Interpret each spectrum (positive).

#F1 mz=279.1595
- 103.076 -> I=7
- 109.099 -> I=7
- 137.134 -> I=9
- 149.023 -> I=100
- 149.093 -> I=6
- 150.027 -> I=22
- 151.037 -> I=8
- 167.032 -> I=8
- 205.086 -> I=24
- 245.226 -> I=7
Tentatively Dibutyl phthalate, CCCCOC(=O)c1ccccc1C(=O)OCCCC or a related isomer (C16H22O4, [M+H]+). Likely class: Benzene and substituted derivatives. Confidence 0.55. RT 393 s.
Peaks: 103.076 C5H11O2+; 137.134 C10H17+; 149.023 C8H5O3+; 167.032 C8H7O4+; 205.086 C12H13O3+ loss of C4H10O
Ranked candidates for C16H22O4 [M+H]+: Dibutyl phthalate, CCCCOC(=O)c1ccccc1C(=O)OCCCC (25%); Dibutyl terephthalate, CCCCOC(=O)c1ccc(C(=O)OCCCC)cc1 (4%); Diisobutyl phthalate, CC(C)COC(=O)c1ccccc1C(=O)OCC(C)C (4%); none of these (67%)

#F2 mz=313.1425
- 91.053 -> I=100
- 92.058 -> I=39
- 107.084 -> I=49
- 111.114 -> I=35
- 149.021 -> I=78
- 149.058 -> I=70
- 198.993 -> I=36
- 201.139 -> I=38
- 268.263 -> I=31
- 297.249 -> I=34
Composition C19H21O4+; not identified further. Much of the strong signal is not assigned to this ion. RT 386 s.

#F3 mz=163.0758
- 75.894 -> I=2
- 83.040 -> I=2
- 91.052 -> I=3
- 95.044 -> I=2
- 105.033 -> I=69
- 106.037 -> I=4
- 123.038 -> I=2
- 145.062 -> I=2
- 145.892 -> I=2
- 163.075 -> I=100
Composition C10H11O2+; not identified further. A better scan would help confirm this. Confidence 0.98. RT 378 s.
Peaks: 105.033 C7H5O+ loss of C3H6O; 163.075 C10H11O2+ (precursor)
Ranked candidates for C10H10O2 [M+H]+: Allyl benzoate, C=CCOC(=O)c1ccccc1 (26%); Benzoylacetone, CC(=O)CC(=O)c1ccccc1 (16%); cyclopropyl benzoate, O=C(OC1CC1)c1ccccc1 (5%); 2-(oxiran-2-yl)-1-phenylethanone, O=C(CC1CO1)c1ccccc1 (3%); none of these (50%)

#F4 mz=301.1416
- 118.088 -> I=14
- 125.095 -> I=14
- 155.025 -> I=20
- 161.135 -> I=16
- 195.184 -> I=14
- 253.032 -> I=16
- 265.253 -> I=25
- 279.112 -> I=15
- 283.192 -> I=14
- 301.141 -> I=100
Tentative composition C16H22NaO4+. A better scan would help confirm this. Much of the strong signal is not assigned to this ion. RT 390 s.

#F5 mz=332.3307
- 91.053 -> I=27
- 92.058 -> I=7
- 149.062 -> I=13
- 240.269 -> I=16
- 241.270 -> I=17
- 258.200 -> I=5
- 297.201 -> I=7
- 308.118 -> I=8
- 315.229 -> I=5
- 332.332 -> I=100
Likely Benzyl-dimethyl-tetradecylammonium, CCCCCCCCCCCCCC[N+](C)(C)Cc1ccccc1 or a close isomer (C23H42N, [M]+). RT 389 s.

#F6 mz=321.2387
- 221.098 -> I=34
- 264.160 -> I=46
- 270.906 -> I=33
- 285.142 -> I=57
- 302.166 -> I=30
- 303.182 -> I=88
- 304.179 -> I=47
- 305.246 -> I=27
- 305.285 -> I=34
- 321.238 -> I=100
Tentative composition C18H34NaO3+. This ion alone may not settle the call. Much of the strong signal is not assigned to this ion. RT 386 s.

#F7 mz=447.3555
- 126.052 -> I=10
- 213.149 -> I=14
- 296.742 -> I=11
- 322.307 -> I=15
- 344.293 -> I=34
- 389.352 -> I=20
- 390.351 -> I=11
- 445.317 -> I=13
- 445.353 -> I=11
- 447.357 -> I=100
Tentative composition C25H48N2NaO3+. This ion alone may not settle the call. RT 369 s.

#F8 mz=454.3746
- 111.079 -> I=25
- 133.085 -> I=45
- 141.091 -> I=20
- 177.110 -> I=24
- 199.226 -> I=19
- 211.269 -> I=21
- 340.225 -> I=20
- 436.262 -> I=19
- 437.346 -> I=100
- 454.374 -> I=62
Composition C23H52NO7+; not identified further. A better scan would help confirm this. RT 390 s.

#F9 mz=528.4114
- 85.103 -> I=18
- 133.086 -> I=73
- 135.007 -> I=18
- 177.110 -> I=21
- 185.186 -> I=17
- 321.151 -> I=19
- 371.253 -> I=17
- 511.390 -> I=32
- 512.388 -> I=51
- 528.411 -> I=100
Tentative composition C26H58NO9+. RT 368 s.

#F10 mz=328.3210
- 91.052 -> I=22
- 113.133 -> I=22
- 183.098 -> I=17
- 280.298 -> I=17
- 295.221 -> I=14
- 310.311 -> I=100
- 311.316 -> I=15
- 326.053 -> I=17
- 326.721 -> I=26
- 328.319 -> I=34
Composition C20H42NO2+; not identified further. RT 376 s.

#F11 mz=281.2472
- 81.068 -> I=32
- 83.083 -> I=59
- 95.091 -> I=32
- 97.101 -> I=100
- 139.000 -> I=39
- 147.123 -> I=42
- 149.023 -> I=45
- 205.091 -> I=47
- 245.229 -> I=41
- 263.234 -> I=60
Composition C18H33O2+; not identified further. Much of the strong signal is not assigned to this ion. RT 387 s.

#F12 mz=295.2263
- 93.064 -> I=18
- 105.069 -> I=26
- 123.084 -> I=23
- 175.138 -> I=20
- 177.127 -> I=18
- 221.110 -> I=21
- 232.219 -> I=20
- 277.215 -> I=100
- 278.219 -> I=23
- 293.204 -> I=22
Likely formula C18H30O3 ([M+H]+, ion C18H31O3+). RT 379 s.

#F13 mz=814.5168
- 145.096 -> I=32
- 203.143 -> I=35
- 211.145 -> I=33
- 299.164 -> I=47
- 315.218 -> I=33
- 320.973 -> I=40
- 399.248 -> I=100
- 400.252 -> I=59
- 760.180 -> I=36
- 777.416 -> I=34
Tentatively Tri(butoxyethyl)phosphate, CCCCOCCOP(=O)(OCCOCCCC)OCCOCCCC or a related isomer (C18H39O7P, [2M+NH4]+). This ion alone may not settle the call. Confidence 0.51. RT 382 s.
Peaks: 203.143 C14H19O+; 211.145 C9H24O3P+

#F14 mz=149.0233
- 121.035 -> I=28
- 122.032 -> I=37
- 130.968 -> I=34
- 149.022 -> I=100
Tentative composition C8H5O3+. RT 392 s.

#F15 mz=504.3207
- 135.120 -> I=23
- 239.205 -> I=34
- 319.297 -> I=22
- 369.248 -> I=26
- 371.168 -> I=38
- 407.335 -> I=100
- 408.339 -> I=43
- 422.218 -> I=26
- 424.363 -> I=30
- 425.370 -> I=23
Tentative composition C22H50NO9S+. A better scan would help confirm this. RT 383 s.

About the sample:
Sample origin: Homo sapiens
Mass spectrometer: maXis
Sample metadata: treatment: personal products resumed; clinical group: healthy; method: C18 positive ESI, maXis Q-TOF; time: week 9; material: skin swab, Foot
Project: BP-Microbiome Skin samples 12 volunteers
